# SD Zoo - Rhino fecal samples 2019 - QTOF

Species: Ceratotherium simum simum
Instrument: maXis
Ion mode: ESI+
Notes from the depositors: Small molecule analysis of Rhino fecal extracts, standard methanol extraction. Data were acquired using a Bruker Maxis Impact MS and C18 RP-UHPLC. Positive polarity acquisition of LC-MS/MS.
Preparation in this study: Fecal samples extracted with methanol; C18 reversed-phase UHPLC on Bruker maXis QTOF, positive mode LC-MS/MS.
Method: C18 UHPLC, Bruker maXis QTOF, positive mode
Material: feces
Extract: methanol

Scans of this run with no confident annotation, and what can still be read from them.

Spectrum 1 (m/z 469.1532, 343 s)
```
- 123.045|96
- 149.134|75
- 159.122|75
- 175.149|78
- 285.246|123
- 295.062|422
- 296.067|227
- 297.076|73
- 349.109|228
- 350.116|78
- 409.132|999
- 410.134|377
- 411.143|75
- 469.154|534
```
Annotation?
Neutral losses: C2H4O2 to 409.132. C25H25O9+; most likely C25H24O9 as [M+H]+. No structure assigned. This scan alone may not settle the call. Confidence 0.78.
Structure candidates for C25H24O9 [M+H]+, most likely first: CC(=O)OC(C1COc2cc(O)c3c(=O)cc(-c4cccc(O)c4)oc3c21)C(C)(C)OC(C)=O (in silico) 0.06 | COc1c(-c2ccc(O)cc2)oc2c3c(ccc2c1=O)OC(C)(C)C(OC(C)=O)C3OC(C)=O 0.04 | not listed 0.90

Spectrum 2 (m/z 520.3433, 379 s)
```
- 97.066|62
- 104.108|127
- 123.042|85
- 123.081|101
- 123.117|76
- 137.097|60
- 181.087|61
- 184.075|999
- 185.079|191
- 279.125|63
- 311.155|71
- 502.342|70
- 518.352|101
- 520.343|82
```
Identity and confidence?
Tentatively the lipid LPC 18:2 (C26H50NO7P, [M+H]+). Confidence 0.56.

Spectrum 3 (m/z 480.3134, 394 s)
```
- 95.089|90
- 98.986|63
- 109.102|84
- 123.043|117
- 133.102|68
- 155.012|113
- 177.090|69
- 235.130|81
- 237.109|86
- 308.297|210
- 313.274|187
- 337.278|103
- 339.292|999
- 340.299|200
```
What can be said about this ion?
Neutral losses: C2H8NO4P to 339.292. C23H47NO7P+; most likely C23H46NO7P as [M+H]+. No structure assigned. Likely class: Glycerophospholipids. This scan alone may not settle the call. Confidence 0.85.

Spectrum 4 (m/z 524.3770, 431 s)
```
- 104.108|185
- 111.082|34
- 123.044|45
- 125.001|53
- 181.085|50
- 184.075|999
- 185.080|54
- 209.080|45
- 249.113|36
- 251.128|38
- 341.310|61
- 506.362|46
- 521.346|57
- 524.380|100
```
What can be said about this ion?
The ion is C26H55NO7P+. This scan alone may not settle the call. Confidence 0.90.

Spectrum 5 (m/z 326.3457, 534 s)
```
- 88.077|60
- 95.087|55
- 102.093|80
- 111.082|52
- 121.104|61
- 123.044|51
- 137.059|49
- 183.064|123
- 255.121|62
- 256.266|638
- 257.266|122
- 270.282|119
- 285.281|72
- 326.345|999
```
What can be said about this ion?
Neutral losses: C4H8 to 270.282. C21H44NO+; most likely C21H43NO as [M+H]+. No structure assigned. This scan alone may not settle the call. Confidence 0.90.
Structure candidates for C21H43NO [M+H]+, most likely first: amylamine-C16:0, CCCCCCCCCCCCCCCC(=O)NCCCCC 0.07 | CCCCCCCCCCCCCCCC(=O)NCC(C)CC (in silico) 0.03 | not listed 0.90

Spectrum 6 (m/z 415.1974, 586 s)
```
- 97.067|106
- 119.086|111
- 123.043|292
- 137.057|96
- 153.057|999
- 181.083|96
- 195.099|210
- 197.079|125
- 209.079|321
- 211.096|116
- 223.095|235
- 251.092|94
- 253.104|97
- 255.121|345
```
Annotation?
C20H31O9+; most likely C20H30O9 as [M+H]+. No structure assigned. Confidence 0.80.
Structure candidates for C20H30O9 [M+H]+, most likely first: CC1CCC2C(C)C(OCOC(=O)CCC(=O)O)OC3OC4(C)CCC1C32OO4 0.40 | COC1OC2OC3(C)CCC4C(C)C(OC(=O)CCC(=O)O)CC(C1C)C24OO3 0.22 | not listed 0.38
